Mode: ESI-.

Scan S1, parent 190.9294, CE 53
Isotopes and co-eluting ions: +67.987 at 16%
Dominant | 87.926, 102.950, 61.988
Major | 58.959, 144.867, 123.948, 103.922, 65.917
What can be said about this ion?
Likely inorganic or metal-containing ion. Observed at 1486 s.

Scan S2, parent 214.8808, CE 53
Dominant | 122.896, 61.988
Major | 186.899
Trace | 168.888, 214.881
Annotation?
Likely inorganic or metal-containing ion. Observed at 1488 s.

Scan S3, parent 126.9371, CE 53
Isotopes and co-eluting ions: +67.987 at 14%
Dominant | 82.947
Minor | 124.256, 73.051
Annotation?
Likely inorganic or metal-containing ion. A better scan would help confirm this. Observed at 1489 s.

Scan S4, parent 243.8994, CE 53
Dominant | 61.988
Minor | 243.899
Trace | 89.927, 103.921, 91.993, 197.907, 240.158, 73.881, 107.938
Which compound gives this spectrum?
Likely inorganic or metal-containing ion. A better scan would help confirm this. Observed at 1492 s.

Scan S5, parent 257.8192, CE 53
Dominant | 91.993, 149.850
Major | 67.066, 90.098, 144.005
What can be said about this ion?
Likely inorganic or metal-containing ion. A better scan would help confirm this. Observed at 1493 s.

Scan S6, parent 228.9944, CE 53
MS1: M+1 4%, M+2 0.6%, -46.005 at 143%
Dominant | 68.996 [CF3- (loss of C3H3F3O4)]
Major | 112.987
Minor | 182.990 [C3HF6O2- (loss of CH2O2)]
Which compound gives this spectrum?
Ion formula probably C4H3F6O4-. Observed at 1498 s.

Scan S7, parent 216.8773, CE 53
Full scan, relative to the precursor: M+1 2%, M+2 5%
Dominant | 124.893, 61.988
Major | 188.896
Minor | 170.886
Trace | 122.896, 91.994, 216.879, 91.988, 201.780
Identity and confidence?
Likely inorganic or metal-containing ion. Observed at 1498 s.

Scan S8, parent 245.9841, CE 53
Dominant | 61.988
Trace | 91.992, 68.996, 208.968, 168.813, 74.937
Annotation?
Formula candidates: C4H9NO7PS- (score 0.20, explains 64%). Observed at 1501 s.

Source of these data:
Instrument: Thermo Q Exactive Orbitrap
Run type: blank
Data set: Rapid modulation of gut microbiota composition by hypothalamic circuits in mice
